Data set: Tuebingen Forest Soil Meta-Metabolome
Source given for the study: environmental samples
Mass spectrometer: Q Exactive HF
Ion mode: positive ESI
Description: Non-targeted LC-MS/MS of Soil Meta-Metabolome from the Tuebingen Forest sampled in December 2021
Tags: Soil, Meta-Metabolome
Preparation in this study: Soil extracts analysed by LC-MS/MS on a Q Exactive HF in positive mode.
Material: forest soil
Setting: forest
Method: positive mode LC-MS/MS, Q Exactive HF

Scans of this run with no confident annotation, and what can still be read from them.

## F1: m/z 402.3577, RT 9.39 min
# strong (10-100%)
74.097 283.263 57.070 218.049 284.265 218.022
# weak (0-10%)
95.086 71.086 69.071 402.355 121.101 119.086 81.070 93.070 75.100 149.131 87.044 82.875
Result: Fragment formulas: 95.086 C7H11+, 74.097 C4H12N+, 57.070 C4H9+. Best ion formula, uncertain: C23H48NO4+.

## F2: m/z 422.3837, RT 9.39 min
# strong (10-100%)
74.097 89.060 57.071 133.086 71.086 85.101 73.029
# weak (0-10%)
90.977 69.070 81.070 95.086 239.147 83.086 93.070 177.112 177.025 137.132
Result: Best ion formula, uncertain: C23H52NO5+. This spectrum alone may not be enough to confirm it.

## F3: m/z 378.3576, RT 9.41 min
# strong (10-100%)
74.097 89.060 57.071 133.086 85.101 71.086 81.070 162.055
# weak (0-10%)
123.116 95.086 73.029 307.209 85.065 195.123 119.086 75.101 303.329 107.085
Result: Best ion formula, uncertain: C21H48NO4+. This spectrum alone may not be enough to confirm it.

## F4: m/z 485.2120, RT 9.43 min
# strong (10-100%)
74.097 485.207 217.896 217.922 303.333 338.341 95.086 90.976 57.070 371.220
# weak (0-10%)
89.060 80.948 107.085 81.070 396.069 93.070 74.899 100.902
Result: Formula candidates: C22H33N2O10+ (score 0.14, explains 45%). Small ions: 95.086 C7H11+, 74.097 C4H12N+, 57.070 C4H9+.

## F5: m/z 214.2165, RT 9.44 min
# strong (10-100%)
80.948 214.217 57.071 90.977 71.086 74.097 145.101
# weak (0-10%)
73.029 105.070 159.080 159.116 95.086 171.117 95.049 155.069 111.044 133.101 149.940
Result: Best ion formula, uncertain: C13H28NO+. This spectrum alone may not be enough to confirm it. Much of the strong signal is not assigned to this ion.

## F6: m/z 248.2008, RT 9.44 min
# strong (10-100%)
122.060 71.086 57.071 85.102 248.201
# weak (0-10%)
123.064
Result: Fragment formulas: 122.060 C7H8NO+, 71.086 C5H11+. Likely formula C16H25NO ([M+H]+, ion C16H26NO+).

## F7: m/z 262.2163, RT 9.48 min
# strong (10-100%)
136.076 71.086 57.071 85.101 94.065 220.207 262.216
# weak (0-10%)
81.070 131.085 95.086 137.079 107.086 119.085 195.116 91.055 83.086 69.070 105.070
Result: Fragment formulas: 136.076 C8H10NO+, 71.086 C5H11+. Likely formula C17H27NO ([M+H]+, ion C17H28NO+).

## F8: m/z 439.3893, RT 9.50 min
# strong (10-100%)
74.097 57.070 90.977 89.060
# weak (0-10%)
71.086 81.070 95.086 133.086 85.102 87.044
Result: Main product ions: 95.086 C7H11+, 85.102 C6H13+, 81.070 C6H9+, 74.097 C4H12N+, 71.086 C5H11+, 57.070 C4H9+. Best ion formula, uncertain: C26H51N2O3+.

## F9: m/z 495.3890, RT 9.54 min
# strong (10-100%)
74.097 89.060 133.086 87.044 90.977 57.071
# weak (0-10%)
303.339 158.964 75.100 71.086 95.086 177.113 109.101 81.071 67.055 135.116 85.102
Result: Fragment formulas: 133.086 C6H13O3+, 89.060 C4H9O2+, 87.044 C4H7O2+, 57.071 C4H9+. Likely formula C26H54O8 ([M+H]+, ion C26H55O8+). Likely class: Organooxygen compounds.
Structure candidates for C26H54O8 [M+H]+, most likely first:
- 0.48 Dodecylheptaglycol, CCCCCCCCCCCCOCCOCCOCCOCCOCCOCCOCCO
- 0.52 none of these

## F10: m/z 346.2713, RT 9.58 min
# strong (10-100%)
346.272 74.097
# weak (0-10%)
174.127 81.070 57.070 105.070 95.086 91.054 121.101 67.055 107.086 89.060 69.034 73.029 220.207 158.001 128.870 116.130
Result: Small ions: 81.070 C6H9+, 74.097 C4H12N+, 57.070 C4H9+.

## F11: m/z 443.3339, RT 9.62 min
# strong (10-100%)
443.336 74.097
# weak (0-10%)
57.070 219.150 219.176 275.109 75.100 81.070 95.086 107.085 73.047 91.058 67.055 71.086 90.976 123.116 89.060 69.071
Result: Fragments: 219.176 C15H23O+, 57.070 C4H9+. Best ion formula, uncertain: C23H48NaO6+.

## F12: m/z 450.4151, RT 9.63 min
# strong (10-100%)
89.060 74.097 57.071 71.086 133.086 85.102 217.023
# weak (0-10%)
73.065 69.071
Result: Main product ions: 85.102 C6H13+, 73.065 C4H9O+, 71.086 C5H11+, 69.071 C5H9+, 57.071 C4H9+. Best ion formula, uncertain: C25H56NO5+.

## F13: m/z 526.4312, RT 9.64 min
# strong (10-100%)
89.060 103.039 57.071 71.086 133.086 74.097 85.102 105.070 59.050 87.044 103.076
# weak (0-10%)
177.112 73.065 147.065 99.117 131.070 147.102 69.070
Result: Main product ions: 105.070 C8H9+, 103.039 C4H7O3+, 85.102 C6H13+, 71.086 C5H11+, 59.050 C3H7O+, 57.071 C4H9+. Best ion formula, uncertain: C27H60NO8+.

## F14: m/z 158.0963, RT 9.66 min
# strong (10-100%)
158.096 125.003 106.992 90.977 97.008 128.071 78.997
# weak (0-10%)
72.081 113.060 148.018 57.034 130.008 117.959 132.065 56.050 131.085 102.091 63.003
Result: Small ions: 56.050 C3H6N+.

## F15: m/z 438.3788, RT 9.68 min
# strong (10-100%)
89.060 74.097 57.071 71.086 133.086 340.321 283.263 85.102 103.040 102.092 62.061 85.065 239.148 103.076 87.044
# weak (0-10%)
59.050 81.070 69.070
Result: Best ion formula, uncertain: C23H52NO6+. Another ion of the same compound would help confirm this.

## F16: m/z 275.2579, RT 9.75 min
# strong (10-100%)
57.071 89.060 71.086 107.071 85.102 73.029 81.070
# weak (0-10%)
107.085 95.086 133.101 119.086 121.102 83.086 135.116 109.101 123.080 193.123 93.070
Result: Assigned ions: 71.086 C5H11+, 57.071 C4H9+. Likely 2-(2-dodecoxyethoxy)ethanol, CCCCCCCCCCCCOCCOCCO or a close isomer (C16H34O3, [M+H]+). Likely class: Organooxygen compounds.
Structure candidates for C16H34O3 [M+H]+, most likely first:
- 0.74 2-(2-dodecoxyethoxy)ethanol, CCCCCCCCCCCCOCCOCCO
- 0.26 none of these

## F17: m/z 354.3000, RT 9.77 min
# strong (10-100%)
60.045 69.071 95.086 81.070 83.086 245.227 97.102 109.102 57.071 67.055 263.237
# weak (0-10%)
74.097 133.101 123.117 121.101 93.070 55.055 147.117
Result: Fragments: 95.086 C7H11+, 69.071 C5H9+, 60.045 C2H6NO+. Likely formula C21H39NO3 ([M+H]+, ion C21H40NO3+). Likely class: Fatty Acyls.
Structure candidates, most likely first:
- 0.18 methyl 10-acetamido-9-hydroxyoctadecanoate, CCCCCCCCC(NC(C)=O)C(O)CCCCCCCC(=O)OC as [M+H-H2O]+
- 0.08 CCCCCCCCC1N=C(C)OC1CCCCCCCC(=O)OC as [M+H]+
- 0.07 methyl 8-[(2S,3R)-1-acetyl-3-octylaziridin-2-yl]octanoate, CCCCCCCCC1C(CCCCCCCC(=O)OC)N1C(C)=O as [M+H]+
- 0.06 CCCCCCCCC1OC(C)=NC1CCCCCCCC(=O)OC as [M+H]+
- 0.61 none of these

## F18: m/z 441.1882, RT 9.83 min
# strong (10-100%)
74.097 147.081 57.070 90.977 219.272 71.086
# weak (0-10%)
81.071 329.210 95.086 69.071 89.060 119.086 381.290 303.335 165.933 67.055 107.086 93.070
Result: Small ions: 147.081 C10H11O+, 74.097 C4H12N+, 57.070 C4H9+.

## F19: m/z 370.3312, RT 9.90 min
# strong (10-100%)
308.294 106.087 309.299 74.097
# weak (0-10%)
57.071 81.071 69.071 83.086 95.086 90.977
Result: Fragment formulas: 106.087 C4H12NO2+, 74.097 C4H12N+. Composition C22H44NO3+; not identified further.

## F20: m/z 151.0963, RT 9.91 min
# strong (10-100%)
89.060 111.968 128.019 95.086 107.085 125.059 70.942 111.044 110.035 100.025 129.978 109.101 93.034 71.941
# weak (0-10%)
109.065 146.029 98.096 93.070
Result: Composition C6H15O4+; not identified further. Possibly formed in the source. Much of the strong signal is not assigned to this ion.

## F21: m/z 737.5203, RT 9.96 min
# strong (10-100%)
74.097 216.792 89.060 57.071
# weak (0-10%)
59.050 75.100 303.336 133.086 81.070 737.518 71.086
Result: Small ions: 89.060 C4H9O2+, 74.097 C4H12N+, 59.050 C3H7O+. Often a marker: 89.060 (polyethylene glycol unit); isomers are possible.

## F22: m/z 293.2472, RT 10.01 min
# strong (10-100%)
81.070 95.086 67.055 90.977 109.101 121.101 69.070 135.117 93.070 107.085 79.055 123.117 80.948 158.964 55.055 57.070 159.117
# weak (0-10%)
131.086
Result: Fragments: 109.101 C8H13+, 95.086 C7H11+, 81.070 C6H9+, 67.055 C5H7+. Tentatively the lipid FA 18:3 methyl ester (C19H32O2, [M+H]+).

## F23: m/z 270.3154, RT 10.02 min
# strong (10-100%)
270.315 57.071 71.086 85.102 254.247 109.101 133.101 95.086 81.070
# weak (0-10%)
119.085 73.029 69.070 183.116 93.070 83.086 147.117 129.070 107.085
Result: Small ions: 85.102 C6H13+, 71.086 C5H11+, 69.070 C5H9+.

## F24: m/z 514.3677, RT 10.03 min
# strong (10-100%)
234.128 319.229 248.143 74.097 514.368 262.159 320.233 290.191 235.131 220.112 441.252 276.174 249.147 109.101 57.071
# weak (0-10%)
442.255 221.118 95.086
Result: Small ions: 109.101 C8H13+, 95.086 C7H11+, 74.097 C4H12N+.

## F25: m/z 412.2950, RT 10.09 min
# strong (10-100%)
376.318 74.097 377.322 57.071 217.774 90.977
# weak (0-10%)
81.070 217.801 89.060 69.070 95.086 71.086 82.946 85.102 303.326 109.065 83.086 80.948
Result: Small ions: 89.060 C4H9O2+, 81.070 C6H9+, 74.097 C4H12N+.
